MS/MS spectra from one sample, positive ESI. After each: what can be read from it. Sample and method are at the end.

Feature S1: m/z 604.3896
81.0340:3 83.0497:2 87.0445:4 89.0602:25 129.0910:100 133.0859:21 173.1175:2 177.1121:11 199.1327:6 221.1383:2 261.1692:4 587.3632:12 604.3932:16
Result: Fragments with one fitting formula: 129.0910 C7H13O2+, 89.0602 C4H9O2+. Often a marker: 89.0602 (polyethylene glycol unit); isomers are possible. Eluted at 278 s.

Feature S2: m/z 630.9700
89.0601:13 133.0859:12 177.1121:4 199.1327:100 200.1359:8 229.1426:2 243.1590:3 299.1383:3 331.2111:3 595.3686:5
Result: Fragments with one fitting formula: 89.0601 C4H9O2+. Eluted at 285 s.

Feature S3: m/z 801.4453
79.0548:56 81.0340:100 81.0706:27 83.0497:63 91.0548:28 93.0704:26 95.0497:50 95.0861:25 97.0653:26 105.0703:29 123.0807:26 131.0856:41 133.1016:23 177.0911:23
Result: Fragments with one fitting formula: 131.0856 C10H11+, 105.0703 C8H9+, 95.0497 C6H7O+, 91.0548 C7H7+, 83.0497 C5H7O+, 81.0706 C6H9+, 81.0340 C5H5O+, 79.0548 C6H7+. Often a marker: 91.0548 (benzyl or tropylium); isomers are possible. Eluted at 285 s.

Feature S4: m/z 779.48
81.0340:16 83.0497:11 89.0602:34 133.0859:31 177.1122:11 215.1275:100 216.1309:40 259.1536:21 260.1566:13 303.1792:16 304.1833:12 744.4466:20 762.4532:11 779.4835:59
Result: Likely formula C35H68O17 ([M+NH4]+, ion C35H72NO17+). The selected precursor is its M+1 isotope peak. Eluted at 274 s.

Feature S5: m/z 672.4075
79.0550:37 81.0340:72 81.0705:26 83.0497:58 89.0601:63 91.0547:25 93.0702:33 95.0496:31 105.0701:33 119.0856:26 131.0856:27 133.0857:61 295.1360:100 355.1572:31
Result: Fragments with one fitting formula: 131.0856 C10H11+, 119.0856 C9H11+, 105.0701 C8H9+, 95.0496 C6H7O+, 93.0702 C7H9+, 89.0601 C4H9O2+, 83.0497 C5H7O+, 81.0340 C5H5O+. Often a marker: 89.0601 (polyethylene glycol unit); isomers are possible. Eluted at 282 s.

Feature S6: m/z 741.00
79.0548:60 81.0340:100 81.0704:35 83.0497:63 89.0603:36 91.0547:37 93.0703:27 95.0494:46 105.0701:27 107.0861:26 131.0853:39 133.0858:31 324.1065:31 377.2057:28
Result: Fragments with one fitting formula: 131.0853 C10H11+, 95.0494 C6H7O+, 91.0547 C7H7+, 89.0603 C4H9O2+, 83.0497 C5H7O+, 81.0704 C6H9+, 81.0340 C5H5O+, 79.0548 C6H7+. Often a marker: 91.0547 (benzyl or tropylium), 89.0603 (polyethylene glycol unit); isomers are possible. Eluted at 273 s.

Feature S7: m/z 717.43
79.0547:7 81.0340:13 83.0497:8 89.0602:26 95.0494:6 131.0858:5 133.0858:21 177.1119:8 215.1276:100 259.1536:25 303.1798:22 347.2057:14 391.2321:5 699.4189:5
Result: Fragments with one fitting formula: 131.0858 C10H11+, 95.0494 C6H7O+, 89.0602 C4H9O2+, 83.0497 C5H7O+, 81.0340 C5H5O+, 79.0547 C6H7+. Often a marker: 89.0602 (polyethylene glycol unit); isomers are possible. Eluted at 272 s.

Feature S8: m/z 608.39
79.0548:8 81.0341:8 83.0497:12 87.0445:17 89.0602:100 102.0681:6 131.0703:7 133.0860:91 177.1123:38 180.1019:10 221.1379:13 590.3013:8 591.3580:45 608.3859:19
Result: Fragments with one fitting formula: 131.0703 C6H11O3+, 89.0602 C4H9O2+, 87.0445 C4H7O2+, 83.0497 C5H7O+, 81.0341 C5H5O+, 79.0548 C6H7+. Often a marker: 89.0602 (polyethylene glycol unit); isomers are possible. Eluted at 274 s.

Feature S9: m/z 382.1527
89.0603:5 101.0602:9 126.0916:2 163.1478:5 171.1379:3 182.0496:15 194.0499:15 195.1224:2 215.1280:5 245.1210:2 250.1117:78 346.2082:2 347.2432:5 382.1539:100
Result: Fragments with one fitting formula: 163.1478 C12H19+, 101.0602 C5H9O2+, 89.0603 C4H9O2+. Eluted at 281 s.

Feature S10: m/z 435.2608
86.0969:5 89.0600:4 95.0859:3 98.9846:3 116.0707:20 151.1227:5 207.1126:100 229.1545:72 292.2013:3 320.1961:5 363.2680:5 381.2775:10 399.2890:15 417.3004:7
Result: Fragments with one fitting formula: 116.0707 C5H10NO2+, 86.0969 C5H12N+. Eluted at 279 s.

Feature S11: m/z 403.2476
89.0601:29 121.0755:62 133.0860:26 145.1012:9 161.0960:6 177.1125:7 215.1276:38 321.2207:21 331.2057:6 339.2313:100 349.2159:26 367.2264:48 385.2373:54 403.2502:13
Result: Fragments with one fitting formula: 145.1012 C11H13+, 121.0755 C7H9N2+, 89.0601 C4H9O2+. Often a marker: 89.0601 (polyethylene glycol unit); isomers are possible. Eluted at 273 s.

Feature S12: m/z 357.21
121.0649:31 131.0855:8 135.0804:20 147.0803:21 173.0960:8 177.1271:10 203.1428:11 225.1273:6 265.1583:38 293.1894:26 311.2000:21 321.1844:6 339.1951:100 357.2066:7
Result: Fragments with one fitting formula: 135.0804 C9H11O+, 131.0855 C10H11+, 121.0649 C8H9O+. Eluted at 285 s.

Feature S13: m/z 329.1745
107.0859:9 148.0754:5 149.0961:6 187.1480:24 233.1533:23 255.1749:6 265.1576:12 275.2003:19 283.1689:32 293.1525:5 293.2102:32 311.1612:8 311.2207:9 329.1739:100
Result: Fragments with one fitting formula: 149.0961 C10H13O+, 107.0859 C8H11+. Eluted at 278 s.

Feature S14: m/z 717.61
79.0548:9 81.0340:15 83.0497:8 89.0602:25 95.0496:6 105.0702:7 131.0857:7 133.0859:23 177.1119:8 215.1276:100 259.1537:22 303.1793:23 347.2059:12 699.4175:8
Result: Fragments with one fitting formula: 131.0857 C10H11+, 105.0702 C8H9+, 95.0496 C6H7O+, 89.0602 C4H9O2+, 83.0497 C5H7O+, 81.0340 C5H5O+, 79.0548 C6H7+. Often a marker: 89.0602 (polyethylene glycol unit); isomers are possible. Eluted at 272 s.

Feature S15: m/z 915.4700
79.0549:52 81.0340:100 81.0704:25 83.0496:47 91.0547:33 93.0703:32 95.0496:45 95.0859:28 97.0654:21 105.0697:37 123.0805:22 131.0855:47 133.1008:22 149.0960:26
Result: Fragments with one fitting formula: 131.0855 C10H11+, 105.0697 C8H9+, 95.0496 C6H7O+, 93.0703 C7H9+, 91.0547 C7H7+, 83.0496 C5H7O+, 81.0340 C5H5O+, 79.0549 C6H7+. Often a marker: 91.0547 (benzyl or tropylium); isomers are possible. Eluted at 270 s.

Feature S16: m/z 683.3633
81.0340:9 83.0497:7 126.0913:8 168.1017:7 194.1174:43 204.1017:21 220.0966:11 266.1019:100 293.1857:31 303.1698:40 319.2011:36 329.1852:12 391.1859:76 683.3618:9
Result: Fragments with one fitting formula: 126.0913 C7H12NO+, 83.0497 C5H7O+, 81.0340 C5H5O+. Eluted at 282 s.

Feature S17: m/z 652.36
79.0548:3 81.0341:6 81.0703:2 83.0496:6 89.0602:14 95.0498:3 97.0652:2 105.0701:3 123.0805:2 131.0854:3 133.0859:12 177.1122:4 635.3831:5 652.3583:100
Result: Fragments with one fitting formula: 131.0854 C10H11+, 105.0701 C8H9+, 95.0498 C6H7O+, 89.0602 C4H9O2+, 83.0496 C5H7O+, 81.0703 C6H9+, 81.0341 C5H5O+, 79.0548 C6H7+. Often a marker: 89.0602 (polyethylene glycol unit); isomers are possible. Eluted at 270 s.

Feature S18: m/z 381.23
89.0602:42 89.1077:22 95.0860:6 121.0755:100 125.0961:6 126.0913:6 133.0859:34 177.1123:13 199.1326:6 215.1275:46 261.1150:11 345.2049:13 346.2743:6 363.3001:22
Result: Fragments with one fitting formula: 126.0913 C7H12NO+, 125.0961 C8H13O+, 121.0755 C7H9N2+, 95.0860 C7H11+, 89.1077 C4H13N2+, 89.0602 C4H9O2+. Often a marker: 89.0602 (polyethylene glycol unit); isomers are possible. Eluted at 272 s.

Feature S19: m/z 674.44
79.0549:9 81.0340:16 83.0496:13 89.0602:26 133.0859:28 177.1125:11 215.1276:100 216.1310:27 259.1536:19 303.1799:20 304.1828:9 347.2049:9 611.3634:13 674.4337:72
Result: Fragments with one fitting formula: 89.0602 C4H9O2+, 83.0496 C5H7O+, 81.0340 C5H5O+, 79.0549 C6H7+. Often a marker: 89.0602 (polyethylene glycol unit); isomers are possible. Eluted at 269 s.

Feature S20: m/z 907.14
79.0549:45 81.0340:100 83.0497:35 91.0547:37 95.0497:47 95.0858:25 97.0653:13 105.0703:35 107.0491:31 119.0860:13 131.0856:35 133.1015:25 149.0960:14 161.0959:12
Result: Fragments with one fitting formula: 131.0856 C10H11+, 107.0491 C7H7O+, 105.0703 C8H9+, 95.0497 C6H7O+, 91.0547 C7H7+, 83.0497 C5H7O+, 81.0340 C5H5O+, 79.0549 C6H7+. Often a marker: 91.0547 (benzyl or tropylium); isomers are possible. Eluted at 283 s.

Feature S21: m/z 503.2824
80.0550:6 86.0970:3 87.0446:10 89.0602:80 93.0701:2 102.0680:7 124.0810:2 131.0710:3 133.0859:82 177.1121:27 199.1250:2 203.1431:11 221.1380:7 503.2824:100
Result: Fragments with one fitting formula: 89.0602 C4H9O2+, 87.0446 C4H7O2+. Often a marker: 89.0602 (polyethylene glycol unit); isomers are possible. Eluted at 282 s.

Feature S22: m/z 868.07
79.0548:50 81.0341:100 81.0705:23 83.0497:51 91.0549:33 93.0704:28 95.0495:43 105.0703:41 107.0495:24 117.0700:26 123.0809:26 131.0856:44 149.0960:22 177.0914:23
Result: Fragments with one fitting formula: 131.0856 C10H11+, 105.0703 C8H9+, 95.0495 C6H7O+, 93.0704 C7H9+, 91.0549 C7H7+, 83.0497 C5H7O+, 81.0341 C5H5O+, 79.0548 C6H7+. Often a marker: 91.0549 (benzyl or tropylium); isomers are possible. Eluted at 270 s.

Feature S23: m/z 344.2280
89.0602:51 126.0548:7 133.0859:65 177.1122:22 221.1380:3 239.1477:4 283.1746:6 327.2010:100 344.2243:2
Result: Fragments with one fitting formula: 126.0548 C6H8NO2+, 89.0602 C4H9O2+. Often a marker: 89.0602 (polyethylene glycol unit); isomers are possible. Eluted at 277 s.

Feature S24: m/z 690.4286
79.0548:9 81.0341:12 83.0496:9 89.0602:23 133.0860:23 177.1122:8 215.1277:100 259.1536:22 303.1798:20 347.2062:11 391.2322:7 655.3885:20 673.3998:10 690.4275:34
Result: Fragments with one fitting formula: 89.0602 C4H9O2+, 83.0496 C5H7O+, 81.0341 C5H5O+, 79.0548 C6H7+. Often a marker: 89.0602 (polyethylene glycol unit); isomers are possible. Eluted at 274 s.

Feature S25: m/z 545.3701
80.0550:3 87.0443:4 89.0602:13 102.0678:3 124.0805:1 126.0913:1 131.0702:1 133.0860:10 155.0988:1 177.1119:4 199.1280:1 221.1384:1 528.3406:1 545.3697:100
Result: Fragments with one fitting formula: 131.0702 C6H11O3+, 126.0913 C7H12NO+, 89.0602 C4H9O2+, 87.0443 C4H7O2+. Often a marker: 89.0602 (polyethylene glycol unit); isomers are possible. Eluted at 277 s.

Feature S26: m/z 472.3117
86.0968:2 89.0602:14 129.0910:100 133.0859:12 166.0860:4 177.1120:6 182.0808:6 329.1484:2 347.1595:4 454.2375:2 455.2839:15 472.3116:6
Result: Fragments with one fitting formula: 129.0910 C7H13O2+, 89.0602 C4H9O2+. Eluted at 271 s.

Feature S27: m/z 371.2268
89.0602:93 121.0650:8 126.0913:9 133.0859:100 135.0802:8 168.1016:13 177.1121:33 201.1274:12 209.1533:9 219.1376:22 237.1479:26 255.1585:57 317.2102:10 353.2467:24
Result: Fragments with one fitting formula: 126.0913 C7H12NO+, 121.0650 C8H9O+, 89.0602 C4H9O2+. Often a marker: 89.0602 (polyethylene glycol unit); isomers are possible. Eluted at 273 s.

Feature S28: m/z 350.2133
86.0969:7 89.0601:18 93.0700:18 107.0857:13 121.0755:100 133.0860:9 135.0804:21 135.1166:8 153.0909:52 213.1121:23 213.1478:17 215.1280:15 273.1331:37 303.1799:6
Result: Fragments with one fitting formula: 135.1166 C10H15+, 135.0804 C9H11O+, 121.0755 C7H9N2+, 107.0857 C8H11+, 93.0700 C7H9+, 89.0601 C4H9O2+, 86.0969 C5H12N+. Often a marker: 89.0601 (polyethylene glycol unit); isomers are possible. Eluted at 273 s.

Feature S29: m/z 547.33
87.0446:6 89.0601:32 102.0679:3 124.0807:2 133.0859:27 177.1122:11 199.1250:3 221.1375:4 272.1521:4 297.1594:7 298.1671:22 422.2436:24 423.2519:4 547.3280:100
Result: Fragments with one fitting formula: 89.0601 C4H9O2+, 87.0446 C4H7O2+. Often a marker: 89.0601 (polyethylene glycol unit); isomers are possible. Eluted at 271 s.

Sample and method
Species: Homo sapiens
Mass spectrometer: Q Exactive
Method: Q Exactive
Material: feces
Study: AMG SeedGrant
MassIVE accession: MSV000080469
